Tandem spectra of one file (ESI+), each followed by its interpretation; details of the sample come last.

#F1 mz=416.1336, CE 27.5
416.134 100 C21H22NO8+ precursor
169.049 36 C8H9O4+
181.049 33 C9H9O4+
141.055 26 C7H9O3+
145.065 25 C10H9O+
157.065 14 C11H9O+
125.060 13 C7H9O2+
221.080 12 C12H13O4+
251.054 12
132.044 11 C8H6NO+
129.070 10 C10H9+
122.060 10 C7H8NO+
103.055 9 C8H7+
117.070 9 C9H9+
159.081 9 C11H11O+
267.086 9 C13H15O6+
207.065 9 C11H11O4+
185.060 8 C12H9O2+
Call: Ion formula probably C21H22NO8+.

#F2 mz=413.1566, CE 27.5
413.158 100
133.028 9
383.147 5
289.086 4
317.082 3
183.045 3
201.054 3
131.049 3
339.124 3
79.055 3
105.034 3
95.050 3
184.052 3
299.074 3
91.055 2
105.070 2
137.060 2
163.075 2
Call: Neutral losses: CH2O to 383.147. Small ions: 105.070 C8H9+, 95.050 C6H7O+, 91.055 C7H7+, 79.055 C6H7+. Formula: undetermined. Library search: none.

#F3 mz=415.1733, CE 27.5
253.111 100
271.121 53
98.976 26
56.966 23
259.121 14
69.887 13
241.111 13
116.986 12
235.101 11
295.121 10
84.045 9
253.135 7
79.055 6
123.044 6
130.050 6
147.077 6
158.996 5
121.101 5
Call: Small ions: 147.077 C5H11N2O3+, 130.050 C5H8NO3+, 121.101 C9H13+, 84.045 C4H6NO+, 79.055 C6H7+. Formula: undetermined. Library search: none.

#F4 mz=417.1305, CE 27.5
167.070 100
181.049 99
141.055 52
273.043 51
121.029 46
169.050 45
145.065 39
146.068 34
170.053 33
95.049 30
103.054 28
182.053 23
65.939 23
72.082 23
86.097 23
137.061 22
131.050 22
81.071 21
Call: Small ions: 137.061 C8H9O2+, 103.054 C8H7+, 95.049 C6H7O+, 86.097 C5H12N+, 81.071 C6H9+, 72.082 C4H10N+. Formula: undetermined. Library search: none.

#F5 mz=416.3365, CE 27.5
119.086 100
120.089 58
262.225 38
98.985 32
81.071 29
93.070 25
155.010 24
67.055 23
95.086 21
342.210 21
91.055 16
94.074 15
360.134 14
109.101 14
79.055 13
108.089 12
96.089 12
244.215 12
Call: Small ions: 119.086 C9H11+, 109.101 C8H13+, 95.086 C7H11+, 93.070 C7H9+, 91.055 C7H7+, 81.071 C6H9+, 79.055 C6H7+, 67.055 C5H7+. Formula: undetermined. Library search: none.

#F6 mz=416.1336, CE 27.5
416.134 100 C21H22NO8+ precursor
169.050 72 C8H9O4+
141.055 38 C7H9O3+
181.050 26 C9H9O4+
145.065 26 C10H9O+
187.075 14 C12H11O2+
271.059 14 C15H11O5+
132.044 13 C8H6NO+
157.065 12 C11H9O+
185.059 11 C12H9O2+
159.080 11 C11H11O+
129.070 10 C10H9+
86.097 10 C5H12N+
122.060 10 C7H8NO+
117.070 9 C9H9+
131.086 9 C10H11+
104.050 9 C7H6N+
153.055 9 C8H9O3+
Call: Ion formula probably C21H22NO8+.

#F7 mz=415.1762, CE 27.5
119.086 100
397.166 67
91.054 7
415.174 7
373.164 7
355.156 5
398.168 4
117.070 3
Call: Neutral losses: H2O to 397.166. Candidate ion formulas, none certain: C23H27O7+ (79% of fragment height); C24H23N4O3+ (76% of fragment height). The first would be C23H26O7 as [M+H]+. If C23H27O7+: assigned ions: 397.166 C23H25O6+, 373.164 C21H25O6+, 355.156 C21H23O5+, 119.086 C9H11+, 91.054 C7H7+. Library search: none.

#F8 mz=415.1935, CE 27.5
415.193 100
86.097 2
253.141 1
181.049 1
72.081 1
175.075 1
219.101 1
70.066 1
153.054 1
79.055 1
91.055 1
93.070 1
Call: Neutral losses: C6H10O5 to 253.141. Small ions: 93.070 C7H9+, 91.055 C7H7+, 86.097 C5H12N+, 79.055 C6H7+, 72.081 C4H10N+, 70.066 C4H8N+. Formula: undetermined. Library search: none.

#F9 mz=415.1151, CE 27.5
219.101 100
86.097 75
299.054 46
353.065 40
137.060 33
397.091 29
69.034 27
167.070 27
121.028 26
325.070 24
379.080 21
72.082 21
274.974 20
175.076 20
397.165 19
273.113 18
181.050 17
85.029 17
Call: Small ions: 86.097 C5H12N+, 85.029 C4H5O2+, 72.082 C4H10N+, 69.034 C4H5O+. Formula: undetermined. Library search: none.

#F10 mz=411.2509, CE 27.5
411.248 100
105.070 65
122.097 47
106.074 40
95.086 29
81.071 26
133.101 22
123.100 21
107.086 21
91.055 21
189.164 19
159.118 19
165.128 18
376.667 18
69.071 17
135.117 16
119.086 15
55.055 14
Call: Small ions: 165.128 C11H17O+, 159.118 C12H15+, 135.117 C10H15+, 133.101 C10H13+, 122.097 C8H12N+, 119.086 C9H11+, 107.086 C8H11+, 105.070 C8H9+, 95.086 C7H11+, 91.055 C7H7+, 81.071 C6H9+, 69.071 C5H9+. Formula: undetermined. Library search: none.

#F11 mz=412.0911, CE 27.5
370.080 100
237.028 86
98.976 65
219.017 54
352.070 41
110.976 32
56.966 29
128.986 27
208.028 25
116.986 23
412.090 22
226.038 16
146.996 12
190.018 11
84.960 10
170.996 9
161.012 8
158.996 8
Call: Likely calcium adduct ion: CaC16H22NO9+.

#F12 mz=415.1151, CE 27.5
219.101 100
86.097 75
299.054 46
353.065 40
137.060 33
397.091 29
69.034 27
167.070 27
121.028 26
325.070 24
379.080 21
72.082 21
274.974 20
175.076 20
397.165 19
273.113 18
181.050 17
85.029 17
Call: Small ions: 86.097 C5H12N+, 85.029 C4H5O2+, 72.082 C4H10N+, 69.034 C4H5O+. Formula: undetermined. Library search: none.

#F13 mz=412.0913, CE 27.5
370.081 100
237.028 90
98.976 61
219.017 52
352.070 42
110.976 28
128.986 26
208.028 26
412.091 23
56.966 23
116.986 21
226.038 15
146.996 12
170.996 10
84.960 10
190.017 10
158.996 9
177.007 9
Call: Likely calcium adduct ion: CaC16H22NO9+.

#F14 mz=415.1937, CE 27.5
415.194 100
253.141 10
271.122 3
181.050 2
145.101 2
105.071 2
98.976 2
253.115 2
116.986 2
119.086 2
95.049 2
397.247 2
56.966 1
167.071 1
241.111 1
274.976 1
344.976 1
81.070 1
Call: Neutral losses: C6H10O5 to 253.141. Small ions: 145.101 C11H13+, 119.086 C9H11+, 105.071 C8H9+, 95.049 C6H7O+, 81.070 C6H9+. Formula: undetermined. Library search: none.

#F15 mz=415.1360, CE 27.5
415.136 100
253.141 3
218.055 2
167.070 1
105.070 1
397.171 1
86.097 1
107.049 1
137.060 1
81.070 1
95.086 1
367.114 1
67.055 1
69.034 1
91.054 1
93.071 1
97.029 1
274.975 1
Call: Small ions: 107.049 C7H7O+, 105.070 C8H9+, 97.029 C5H5O2+, 95.086 C7H11+, 93.071 C7H9+, 91.054 C7H7+, 86.097 C5H12N+, 81.070 C6H9+, 69.034 C4H5O+, 67.055 C5H7+. Formula: undetermined. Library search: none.

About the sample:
Source given for the study: Clematis chinensis
Acquired on: Q Exactive
Study: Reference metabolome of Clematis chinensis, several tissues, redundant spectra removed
